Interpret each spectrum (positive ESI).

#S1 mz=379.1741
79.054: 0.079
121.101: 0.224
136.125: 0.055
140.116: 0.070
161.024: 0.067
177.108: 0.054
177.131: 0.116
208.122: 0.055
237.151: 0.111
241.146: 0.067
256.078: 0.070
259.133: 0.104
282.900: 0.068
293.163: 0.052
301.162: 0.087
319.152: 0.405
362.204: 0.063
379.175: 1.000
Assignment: Neutral losses: C2H4O2 to 319.152. By mass alone: 121.101 C9H13+, 79.054 C6H7+. Formula: undetermined. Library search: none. Retention 4.6 min.

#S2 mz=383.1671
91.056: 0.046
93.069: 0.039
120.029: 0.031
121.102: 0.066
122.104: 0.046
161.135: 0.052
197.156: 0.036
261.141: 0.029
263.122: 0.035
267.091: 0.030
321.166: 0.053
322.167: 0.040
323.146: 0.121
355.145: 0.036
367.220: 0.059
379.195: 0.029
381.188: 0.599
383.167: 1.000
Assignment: Best ion formula, uncertain: C17H28NaO8+. A better scan would help confirm this. Retention 4.6 min.

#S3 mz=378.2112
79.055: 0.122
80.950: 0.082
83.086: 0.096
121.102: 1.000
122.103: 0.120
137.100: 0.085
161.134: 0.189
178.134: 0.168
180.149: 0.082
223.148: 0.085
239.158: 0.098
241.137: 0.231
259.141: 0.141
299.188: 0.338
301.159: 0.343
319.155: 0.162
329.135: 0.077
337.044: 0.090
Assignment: Best ion formula, uncertain: C17H32NO8+. A better scan would help confirm this. Retention 4.6 min.

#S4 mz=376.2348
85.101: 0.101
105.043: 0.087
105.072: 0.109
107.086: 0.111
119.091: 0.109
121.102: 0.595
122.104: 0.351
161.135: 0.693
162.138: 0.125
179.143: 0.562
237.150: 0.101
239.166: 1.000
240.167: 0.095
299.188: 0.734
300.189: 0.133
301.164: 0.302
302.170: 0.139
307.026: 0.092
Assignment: Ion formula C18H34NO7+; adduct and structure open. A better scan would help confirm this. Retention 4.7 min.

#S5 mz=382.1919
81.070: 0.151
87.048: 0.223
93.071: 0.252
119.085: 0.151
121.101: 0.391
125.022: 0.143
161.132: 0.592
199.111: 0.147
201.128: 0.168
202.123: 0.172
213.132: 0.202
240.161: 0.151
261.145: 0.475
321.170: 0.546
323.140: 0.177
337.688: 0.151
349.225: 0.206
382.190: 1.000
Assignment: Best ion formula, uncertain: C22H25FN3O2+. A better scan would help confirm this. Confidence 0.77. Retention 4.7 min.
Candidates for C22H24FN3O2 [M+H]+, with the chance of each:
Benperidol, O=C(CCCN1CCC(n2c(=O)[nH]c3ccccc32)CC1)c1ccc(F)cc1 (0.16)
none of these (0.84)
Peak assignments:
81.070 C6H9+
119.085 C9H11+
125.022 C4H3N3O2+•
199.111 C14H15O+ loss of C8H10FN3O
201.128 C11H18FO2+ loss of C11H7N3
261.145 C14H19N3O2+•
321.170 C21H23NO2+•
382.190 C22H25FN3O2+ precursor

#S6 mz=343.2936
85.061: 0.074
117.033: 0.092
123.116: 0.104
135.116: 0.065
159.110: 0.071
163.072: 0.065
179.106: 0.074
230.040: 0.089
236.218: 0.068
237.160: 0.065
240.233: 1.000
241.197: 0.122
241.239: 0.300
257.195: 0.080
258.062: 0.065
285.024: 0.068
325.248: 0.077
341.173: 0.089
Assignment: Best ion formula, uncertain: C19H39N2O3+. Confidence 0.58. Retention 4.7 min.
Peak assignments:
117.033 C8H5O+
123.116 C9H15+
135.116 C10H15+
179.106 C11H15O2+ loss of C8H24N2O
240.233 C15H30NO+ loss of C4H9NO2

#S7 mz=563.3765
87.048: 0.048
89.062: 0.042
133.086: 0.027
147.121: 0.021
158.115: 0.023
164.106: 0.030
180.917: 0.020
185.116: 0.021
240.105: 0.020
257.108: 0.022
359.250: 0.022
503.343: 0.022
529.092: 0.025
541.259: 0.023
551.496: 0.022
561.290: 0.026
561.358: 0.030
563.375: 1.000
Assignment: Ion formula C27H56NaO10+; adduct and structure open. This ion alone may not settle the call. Retention 4.7 min.

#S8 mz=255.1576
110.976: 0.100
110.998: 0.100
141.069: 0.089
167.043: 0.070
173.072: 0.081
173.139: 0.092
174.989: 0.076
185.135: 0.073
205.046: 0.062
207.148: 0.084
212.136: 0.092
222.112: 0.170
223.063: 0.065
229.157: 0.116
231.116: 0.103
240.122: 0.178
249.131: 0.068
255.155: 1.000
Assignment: Best ion formula, uncertain: C12H24NaO4+. A better scan would help confirm this. Retention 4.7 min.

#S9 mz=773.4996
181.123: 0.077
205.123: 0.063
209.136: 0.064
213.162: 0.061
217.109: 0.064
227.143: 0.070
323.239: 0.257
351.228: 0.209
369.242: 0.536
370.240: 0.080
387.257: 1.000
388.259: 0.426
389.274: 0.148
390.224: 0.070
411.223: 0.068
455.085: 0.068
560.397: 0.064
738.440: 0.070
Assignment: Best ion formula, uncertain: C48H69O8+. Some main peaks are unassigned, so the spectrum may be mixed. Retention 4.7 min.

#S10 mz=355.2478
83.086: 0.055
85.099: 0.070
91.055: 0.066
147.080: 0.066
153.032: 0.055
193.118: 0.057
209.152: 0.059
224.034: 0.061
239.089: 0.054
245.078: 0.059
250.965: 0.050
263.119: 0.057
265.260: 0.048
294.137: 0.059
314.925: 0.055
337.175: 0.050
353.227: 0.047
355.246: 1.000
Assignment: Best ion formula, uncertain: C18H36NaO5+. This ion alone may not settle the call. Retention 4.7 min.

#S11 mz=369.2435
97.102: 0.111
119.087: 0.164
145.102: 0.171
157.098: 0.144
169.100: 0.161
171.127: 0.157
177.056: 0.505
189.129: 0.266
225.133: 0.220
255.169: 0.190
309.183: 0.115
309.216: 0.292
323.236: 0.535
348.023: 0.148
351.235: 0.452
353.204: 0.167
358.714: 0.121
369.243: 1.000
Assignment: Best ion formula, uncertain: C24H33O3+. Retention 4.7 min.

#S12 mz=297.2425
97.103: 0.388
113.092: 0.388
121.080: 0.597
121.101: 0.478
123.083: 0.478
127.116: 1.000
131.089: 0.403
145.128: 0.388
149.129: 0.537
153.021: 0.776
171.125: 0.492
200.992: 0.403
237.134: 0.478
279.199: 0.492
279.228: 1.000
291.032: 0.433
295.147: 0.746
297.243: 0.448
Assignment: Ion formula C18H33O3+; adduct and structure open. Some main peaks are unassigned, so the spectrum may be mixed. Retention 4.8 min.

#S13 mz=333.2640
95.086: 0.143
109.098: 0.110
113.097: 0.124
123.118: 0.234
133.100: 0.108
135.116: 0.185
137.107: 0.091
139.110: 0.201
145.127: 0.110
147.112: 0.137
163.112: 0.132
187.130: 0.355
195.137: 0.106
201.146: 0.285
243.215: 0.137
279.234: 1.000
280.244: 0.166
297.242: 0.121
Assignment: Best ion formula, uncertain: C18H37O5+. A better scan would help confirm this. Retention 4.8 min.

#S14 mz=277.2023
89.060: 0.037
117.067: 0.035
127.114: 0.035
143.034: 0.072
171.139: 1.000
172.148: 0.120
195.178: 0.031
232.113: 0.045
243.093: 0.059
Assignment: Best ion formula, uncertain: C14H29O5+. A better scan would help confirm this. Retention 4.8 min.

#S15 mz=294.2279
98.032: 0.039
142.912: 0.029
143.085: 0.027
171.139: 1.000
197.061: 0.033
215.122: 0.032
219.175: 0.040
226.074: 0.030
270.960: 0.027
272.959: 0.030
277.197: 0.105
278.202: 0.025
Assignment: Best ion formula, uncertain: C14H32NO5+. This ion alone may not settle the call. Some main peaks are unassigned, so the spectrum may be mixed. Retention 4.8 min.

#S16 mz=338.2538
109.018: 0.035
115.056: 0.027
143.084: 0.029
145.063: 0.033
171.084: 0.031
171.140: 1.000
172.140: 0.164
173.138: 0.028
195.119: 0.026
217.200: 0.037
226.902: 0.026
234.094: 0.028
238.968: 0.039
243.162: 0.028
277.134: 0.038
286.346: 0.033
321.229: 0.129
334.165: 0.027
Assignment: Ion formula C16H36NO6+; adduct and structure open. This ion alone may not settle the call. Some main peaks are unassigned, so the spectrum may be mixed. Retention 4.8 min.

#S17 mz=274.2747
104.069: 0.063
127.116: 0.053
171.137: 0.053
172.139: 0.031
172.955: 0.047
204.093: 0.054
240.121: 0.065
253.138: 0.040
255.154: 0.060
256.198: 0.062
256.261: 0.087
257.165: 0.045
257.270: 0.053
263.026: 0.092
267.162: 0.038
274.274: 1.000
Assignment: Ion formula C16H36NO2+; adduct and structure open. A better scan would help confirm this. Retention 4.8 min.

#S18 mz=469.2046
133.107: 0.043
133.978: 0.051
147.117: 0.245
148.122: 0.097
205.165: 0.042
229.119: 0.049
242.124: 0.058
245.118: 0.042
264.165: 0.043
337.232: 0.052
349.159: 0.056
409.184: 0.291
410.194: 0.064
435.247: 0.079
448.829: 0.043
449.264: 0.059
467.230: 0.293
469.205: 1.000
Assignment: Best ion formula, uncertain: C21H34NaO10+. Retention 4.9 min.

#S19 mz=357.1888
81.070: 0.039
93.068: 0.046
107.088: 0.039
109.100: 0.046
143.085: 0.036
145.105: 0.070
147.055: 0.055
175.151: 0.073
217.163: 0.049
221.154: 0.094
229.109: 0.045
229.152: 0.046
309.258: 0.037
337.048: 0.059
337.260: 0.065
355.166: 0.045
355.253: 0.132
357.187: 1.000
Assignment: Best ion formula, uncertain: C16H30NaO7+. The call may need more than this one scan. Retention 4.9 min.

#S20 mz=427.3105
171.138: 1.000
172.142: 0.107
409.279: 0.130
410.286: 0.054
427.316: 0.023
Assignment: By mass alone: 171.138 C10H19O2+. Tentative formulas, best first: C22H43N4O2S+ 0.35. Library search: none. Retention 4.9 min.

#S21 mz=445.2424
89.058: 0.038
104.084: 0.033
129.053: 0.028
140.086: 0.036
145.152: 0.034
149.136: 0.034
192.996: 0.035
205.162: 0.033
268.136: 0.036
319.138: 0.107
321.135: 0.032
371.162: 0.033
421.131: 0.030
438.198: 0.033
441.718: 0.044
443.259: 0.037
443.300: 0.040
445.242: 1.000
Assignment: Best ion formula, uncertain: C20H38NaO9+. A better scan would help confirm this. Retention 4.9 min.

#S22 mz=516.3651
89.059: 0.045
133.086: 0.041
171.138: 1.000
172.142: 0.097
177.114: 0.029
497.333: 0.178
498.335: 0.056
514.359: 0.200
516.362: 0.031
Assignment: By mass alone: 171.138 C10H19O2+. Tentative formulas, best first: C26H50N3O7+ 0.17. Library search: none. Retention 5.0 min.

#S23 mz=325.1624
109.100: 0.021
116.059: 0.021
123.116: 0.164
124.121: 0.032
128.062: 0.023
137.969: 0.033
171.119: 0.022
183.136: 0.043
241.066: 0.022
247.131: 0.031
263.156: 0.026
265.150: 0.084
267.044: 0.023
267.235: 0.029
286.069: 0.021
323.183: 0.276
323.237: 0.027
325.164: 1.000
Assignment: Best ion formula, uncertain: C15H26NaO6+. A better scan would help confirm this. Retention 5.0 min.

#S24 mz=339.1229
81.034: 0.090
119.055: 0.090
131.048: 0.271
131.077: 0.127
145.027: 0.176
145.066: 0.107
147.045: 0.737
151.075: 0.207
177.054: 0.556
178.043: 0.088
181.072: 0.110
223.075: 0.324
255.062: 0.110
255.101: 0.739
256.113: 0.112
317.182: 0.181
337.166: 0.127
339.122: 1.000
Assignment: Likely Demethoxycurcumin, COc1cc(C=CC(=O)CC(=O)C=Cc2ccc(O)cc2)ccc1O (C20H18O5, [M+H]+). Confidence 0.77. Retention 5.0 min.
Candidates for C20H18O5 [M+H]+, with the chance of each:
Demethoxycurcumin, COc1cc(C=CC(=O)CC(=O)C=Cc2ccc(O)cc2)ccc1O (0.77)
none of these (0.23)
Peak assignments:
81.034 C5H5O+
131.048 C9H7O+
147.045 C9H7O2+ coumaroyl acylium
151.075 C9H11O2+ loss of C11H8O3
177.054 C10H9O3+ feruloyl acylium
223.075 C15H11O2+ loss of C5H8O3
255.101 C16H15O3+ loss of C4H4O2
339.122 C20H19O5+ precursor

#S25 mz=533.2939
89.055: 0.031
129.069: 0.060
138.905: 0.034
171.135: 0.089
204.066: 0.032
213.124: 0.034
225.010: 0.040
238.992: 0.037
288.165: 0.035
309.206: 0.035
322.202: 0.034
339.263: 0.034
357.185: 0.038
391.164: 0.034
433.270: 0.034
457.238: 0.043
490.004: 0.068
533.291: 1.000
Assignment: Ion formula C24H46NaO11+; adduct and structure open. A better scan would help confirm this. Retention 5.0 min.

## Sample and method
Organism: Homo sapiens
MS platform: maXis
Study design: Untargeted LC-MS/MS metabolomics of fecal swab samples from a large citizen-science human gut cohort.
Material: feces
Extract: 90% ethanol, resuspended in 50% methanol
Clinical group: unhealthy (not otherwise specified)
Study: AmericanGut3K dataset
Repository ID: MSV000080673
